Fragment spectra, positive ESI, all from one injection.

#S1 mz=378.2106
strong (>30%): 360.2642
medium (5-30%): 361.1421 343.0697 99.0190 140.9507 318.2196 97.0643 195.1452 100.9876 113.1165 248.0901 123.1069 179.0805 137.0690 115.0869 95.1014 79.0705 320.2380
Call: Ion formula probably C17H32NO8+. A better scan would help confirm this. Much of the strong signal is not assigned to this ion. Eluted at 420 s.

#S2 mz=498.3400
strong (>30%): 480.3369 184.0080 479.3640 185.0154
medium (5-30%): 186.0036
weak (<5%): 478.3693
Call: Ion formula probably C27H48NO7+. A better scan would help confirm this. Much of the strong signal is not assigned to this ion. Eluted at 428 s.

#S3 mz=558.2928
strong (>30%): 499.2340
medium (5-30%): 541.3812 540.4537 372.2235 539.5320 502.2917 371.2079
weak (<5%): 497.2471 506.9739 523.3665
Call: Composition C26H50KNO7P+; not identified further. This ion alone may not settle the call. Much of the strong signal is not assigned to this ion. Eluted at 411 s.

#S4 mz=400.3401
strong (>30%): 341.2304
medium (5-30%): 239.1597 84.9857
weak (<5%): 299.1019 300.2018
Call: Ion formula probably C23H46NO4+. Much of the strong signal is not assigned to this ion. Eluted at 427 s.

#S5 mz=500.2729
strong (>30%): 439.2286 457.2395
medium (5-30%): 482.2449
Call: Composition C23H44NNaO7P+; not identified further. A better scan would help confirm this. Much of the strong signal is not assigned to this ion. Eluted at 416 s.

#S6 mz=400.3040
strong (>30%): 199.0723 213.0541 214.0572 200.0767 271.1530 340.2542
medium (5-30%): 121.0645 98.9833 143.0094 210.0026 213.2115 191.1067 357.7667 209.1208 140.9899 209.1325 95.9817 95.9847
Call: Ion formula probably C22H42NO5+. A better scan would help confirm this. Eluted at 373 s.

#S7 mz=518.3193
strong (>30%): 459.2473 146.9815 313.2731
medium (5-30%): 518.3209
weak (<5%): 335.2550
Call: Tentatively the lipid LPC 16:0 (C24H50NO7P, [M+Na]+). Confidence 0.64. Eluted at 425 s.
Assigned peaks: m/z 146.9815 C2H5NaO4P+; m/z 313.2731 C19H37O3+; m/z 459.2473 C21H41NaO7P+ (C3H9N lost); m/z 518.3209 C24H50NNaO7P+ precursor

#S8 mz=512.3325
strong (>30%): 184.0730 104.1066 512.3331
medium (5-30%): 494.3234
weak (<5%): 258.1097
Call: Tentatively the lipid LPC 16:0;O (C24H50NO8P, [M+H]+). Confidence 0.97. Eluted at 393 s.
Assigned peaks: m/z 104.1066 C5H14NO+; m/z 184.0730 C5H15NO4P+; m/z 258.1097 C8H21NO6P+; m/z 494.3234 C24H49NO7P+ (H2O lost); m/z 512.3331 C24H51NO8P+ precursor

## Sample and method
Source: Homo sapiens
Mass spectrometer: LTQ Velos ETD
Method: LC-MS/MS lipidomics positive mode
Clinical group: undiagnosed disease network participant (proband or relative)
Material: blood plasma
Project: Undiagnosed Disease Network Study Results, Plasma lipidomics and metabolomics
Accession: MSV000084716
